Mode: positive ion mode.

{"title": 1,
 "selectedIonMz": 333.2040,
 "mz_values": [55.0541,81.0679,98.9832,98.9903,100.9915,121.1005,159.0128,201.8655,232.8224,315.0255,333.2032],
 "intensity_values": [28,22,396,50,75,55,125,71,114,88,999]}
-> Tentative composition C18H30NaO4+. This ion alone may not settle the call. Elutes at 1563 s.

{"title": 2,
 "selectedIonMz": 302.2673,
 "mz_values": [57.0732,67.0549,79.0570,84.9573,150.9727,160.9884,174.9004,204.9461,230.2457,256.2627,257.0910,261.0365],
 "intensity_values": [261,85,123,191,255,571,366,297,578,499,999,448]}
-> Neutral losses: CH2O2 to 256.2627. Small ions: 67.0549 C5H7+. Elutes at 1566 s.

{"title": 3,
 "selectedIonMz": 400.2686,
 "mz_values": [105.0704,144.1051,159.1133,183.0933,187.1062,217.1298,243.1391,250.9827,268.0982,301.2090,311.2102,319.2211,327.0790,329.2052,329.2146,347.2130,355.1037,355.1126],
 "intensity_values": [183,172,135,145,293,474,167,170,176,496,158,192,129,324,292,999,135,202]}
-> Tentative composition C21H38NO6+. Much of the strong signal is not assigned to this ion. Elutes at 1567 s.

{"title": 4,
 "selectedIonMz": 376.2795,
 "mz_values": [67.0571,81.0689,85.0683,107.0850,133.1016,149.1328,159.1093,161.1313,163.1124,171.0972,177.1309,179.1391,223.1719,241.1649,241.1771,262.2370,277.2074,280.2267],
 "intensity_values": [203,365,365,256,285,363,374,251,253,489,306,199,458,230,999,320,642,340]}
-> Small ions: 149.1328 C11H17+, 133.1016 C10H13+. Elutes at 1575 s.

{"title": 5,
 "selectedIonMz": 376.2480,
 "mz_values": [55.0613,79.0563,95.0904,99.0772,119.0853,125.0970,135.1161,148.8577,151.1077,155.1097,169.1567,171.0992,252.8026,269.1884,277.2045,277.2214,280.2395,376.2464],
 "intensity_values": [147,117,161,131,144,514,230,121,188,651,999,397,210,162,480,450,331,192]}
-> Tentative composition C22H34NO4+. Much of the strong signal is not assigned to this ion. Elutes at 1580 s.

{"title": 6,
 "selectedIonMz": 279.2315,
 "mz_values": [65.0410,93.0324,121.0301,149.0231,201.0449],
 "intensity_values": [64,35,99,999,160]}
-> Tentative composition C18H31O2+. The call may need more than this one scan. Much of the strong signal is not assigned to this ion. Elutes at 1583 s.

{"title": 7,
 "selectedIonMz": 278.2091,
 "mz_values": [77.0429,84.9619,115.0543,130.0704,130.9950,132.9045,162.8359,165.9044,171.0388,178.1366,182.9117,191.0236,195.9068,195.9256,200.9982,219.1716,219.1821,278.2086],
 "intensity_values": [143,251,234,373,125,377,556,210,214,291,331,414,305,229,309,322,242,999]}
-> Tentative composition C15H29NNaO2+. This ion alone may not settle the call. Much of the strong signal is not assigned to this ion. Elutes at 1585 s.

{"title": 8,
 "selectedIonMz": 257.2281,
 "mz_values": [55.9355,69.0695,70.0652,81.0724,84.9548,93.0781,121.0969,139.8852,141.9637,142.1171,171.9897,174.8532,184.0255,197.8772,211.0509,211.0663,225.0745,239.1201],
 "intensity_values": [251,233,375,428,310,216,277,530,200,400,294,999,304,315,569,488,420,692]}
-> Small ions: 69.0695 C5H9+. Elutes at 1586 s.

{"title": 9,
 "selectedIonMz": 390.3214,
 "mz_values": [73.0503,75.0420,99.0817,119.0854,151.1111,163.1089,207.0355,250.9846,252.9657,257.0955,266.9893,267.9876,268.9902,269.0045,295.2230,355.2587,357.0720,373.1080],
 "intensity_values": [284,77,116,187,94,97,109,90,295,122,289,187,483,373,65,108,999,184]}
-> Small ions: 119.0854 C9H11+, 99.0817 C6H11O+. Elutes at 1593 s.

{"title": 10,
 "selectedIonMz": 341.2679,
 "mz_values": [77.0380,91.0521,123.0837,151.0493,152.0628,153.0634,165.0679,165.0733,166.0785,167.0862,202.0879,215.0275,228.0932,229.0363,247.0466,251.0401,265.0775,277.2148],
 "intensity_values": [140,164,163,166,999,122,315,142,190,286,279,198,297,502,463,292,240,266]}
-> Unknown. Elutes at 1599 s.

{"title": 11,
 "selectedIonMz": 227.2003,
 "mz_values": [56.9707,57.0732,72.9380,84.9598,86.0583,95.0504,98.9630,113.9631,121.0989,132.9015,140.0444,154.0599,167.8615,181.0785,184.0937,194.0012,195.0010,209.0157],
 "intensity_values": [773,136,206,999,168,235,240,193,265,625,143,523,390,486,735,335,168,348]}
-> Tentative composition C14H27O2+. Much of the strong signal is not assigned to this ion. Elutes at 1603 s.

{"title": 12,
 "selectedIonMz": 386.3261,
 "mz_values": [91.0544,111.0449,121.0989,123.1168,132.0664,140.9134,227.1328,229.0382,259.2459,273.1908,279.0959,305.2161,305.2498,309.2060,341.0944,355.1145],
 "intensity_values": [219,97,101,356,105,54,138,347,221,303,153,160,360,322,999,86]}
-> Small ions: 123.1168 C9H15+, 111.0449 C6H7O2+, 91.0544 C7H7+. Elutes at 1603 s.

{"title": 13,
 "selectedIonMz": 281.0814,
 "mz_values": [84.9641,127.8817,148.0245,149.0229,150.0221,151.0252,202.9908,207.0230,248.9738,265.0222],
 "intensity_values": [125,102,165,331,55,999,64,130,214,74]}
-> No annotation. Elutes at 1615 s.

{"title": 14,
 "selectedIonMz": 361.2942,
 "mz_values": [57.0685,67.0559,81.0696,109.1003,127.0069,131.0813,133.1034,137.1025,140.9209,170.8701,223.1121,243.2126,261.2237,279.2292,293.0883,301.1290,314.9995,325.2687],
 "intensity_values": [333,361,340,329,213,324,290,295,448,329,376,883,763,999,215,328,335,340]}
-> Tentative composition C20H41O5+. Elutes at 1619 s.

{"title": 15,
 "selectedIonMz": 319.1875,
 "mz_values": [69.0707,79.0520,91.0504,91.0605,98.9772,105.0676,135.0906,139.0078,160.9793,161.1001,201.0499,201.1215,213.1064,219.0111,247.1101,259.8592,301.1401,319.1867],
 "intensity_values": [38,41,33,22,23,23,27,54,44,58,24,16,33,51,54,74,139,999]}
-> Small ions: 69.0707 C5H9+. Elutes at 1624 s.

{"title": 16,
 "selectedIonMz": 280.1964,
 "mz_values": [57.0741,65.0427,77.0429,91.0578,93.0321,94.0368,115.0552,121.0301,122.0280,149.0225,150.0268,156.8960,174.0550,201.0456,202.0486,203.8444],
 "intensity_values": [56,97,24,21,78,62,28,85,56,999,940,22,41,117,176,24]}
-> Tentative composition C17H27O3+. What was isolated is the M+1 isotope of that ion. Elutes at 1625 s.

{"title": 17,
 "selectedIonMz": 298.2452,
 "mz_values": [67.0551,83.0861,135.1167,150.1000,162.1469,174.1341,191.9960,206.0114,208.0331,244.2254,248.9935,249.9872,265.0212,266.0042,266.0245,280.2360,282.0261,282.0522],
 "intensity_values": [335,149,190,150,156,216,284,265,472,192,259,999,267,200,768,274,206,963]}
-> Neutral losses: H2O to 280.2360. Tentative composition C18H33O3+. What was isolated is the M+1 isotope of that ion. Elutes at 1628 s.

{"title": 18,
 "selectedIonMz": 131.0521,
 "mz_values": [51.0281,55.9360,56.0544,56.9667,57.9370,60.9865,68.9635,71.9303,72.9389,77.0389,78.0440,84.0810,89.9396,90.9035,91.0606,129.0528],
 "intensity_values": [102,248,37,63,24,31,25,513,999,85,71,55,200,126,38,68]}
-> Not annotated. Elutes at 1641 s.

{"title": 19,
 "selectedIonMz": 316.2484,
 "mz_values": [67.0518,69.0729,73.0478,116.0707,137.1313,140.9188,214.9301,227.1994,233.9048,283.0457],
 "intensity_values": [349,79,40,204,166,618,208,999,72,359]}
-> Tentative composition C17H34NO4+. Elutes at 1645 s.

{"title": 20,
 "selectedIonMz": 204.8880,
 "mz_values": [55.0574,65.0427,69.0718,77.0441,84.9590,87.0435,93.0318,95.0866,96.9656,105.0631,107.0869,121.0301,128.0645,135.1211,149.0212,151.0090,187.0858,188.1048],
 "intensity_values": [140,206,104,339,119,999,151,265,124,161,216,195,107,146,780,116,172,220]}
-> Unknown. Elutes at 1646 s.

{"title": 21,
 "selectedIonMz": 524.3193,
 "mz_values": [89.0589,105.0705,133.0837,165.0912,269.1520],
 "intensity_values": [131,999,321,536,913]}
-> Small ions: 105.0705 C8H9+, 89.0589 C4H9O2+. Elutes at 1655 s.

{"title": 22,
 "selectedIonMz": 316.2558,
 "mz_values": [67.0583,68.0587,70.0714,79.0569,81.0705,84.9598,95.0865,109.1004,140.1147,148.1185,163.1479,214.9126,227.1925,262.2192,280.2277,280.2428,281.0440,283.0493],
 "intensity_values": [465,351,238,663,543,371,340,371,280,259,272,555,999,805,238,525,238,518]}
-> Small ions: 95.0865 C7H11+, 81.0705 C6H9+. Elutes at 1656 s.

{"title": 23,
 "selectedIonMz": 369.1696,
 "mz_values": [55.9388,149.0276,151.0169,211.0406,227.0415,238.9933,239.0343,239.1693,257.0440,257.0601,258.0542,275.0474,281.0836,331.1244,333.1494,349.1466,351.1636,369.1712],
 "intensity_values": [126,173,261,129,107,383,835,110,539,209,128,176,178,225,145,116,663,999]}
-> Neutral losses: 2 H2O to 333.1494. Tentative composition C22H25O5+. Elutes at 1656 s.

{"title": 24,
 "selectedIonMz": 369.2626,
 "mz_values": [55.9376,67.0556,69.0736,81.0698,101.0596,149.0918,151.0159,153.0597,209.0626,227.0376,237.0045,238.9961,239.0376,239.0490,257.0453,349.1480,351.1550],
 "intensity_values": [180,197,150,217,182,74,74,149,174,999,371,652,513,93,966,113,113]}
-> Small ions: 149.0918 C5H13N2O3+, 81.0698 C6H9+. Elutes at 1659 s.

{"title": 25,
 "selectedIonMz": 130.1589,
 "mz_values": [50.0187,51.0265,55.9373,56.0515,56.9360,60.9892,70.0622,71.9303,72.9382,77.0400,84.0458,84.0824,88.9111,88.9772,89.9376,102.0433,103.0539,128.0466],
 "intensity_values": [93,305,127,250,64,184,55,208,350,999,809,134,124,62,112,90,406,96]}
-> Tentative composition C8H20N+. The call may need more than this one scan. Much of the strong signal is not assigned to this ion. Elutes at 1663 s.

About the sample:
Source given for the study: vinegar
MS platform: Agilent 5977B,  TripleTOF5600
Sample: material: commercial vinegar
Title: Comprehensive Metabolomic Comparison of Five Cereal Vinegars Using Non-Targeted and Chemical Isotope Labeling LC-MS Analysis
Keywords: GC-MS, LC-MS
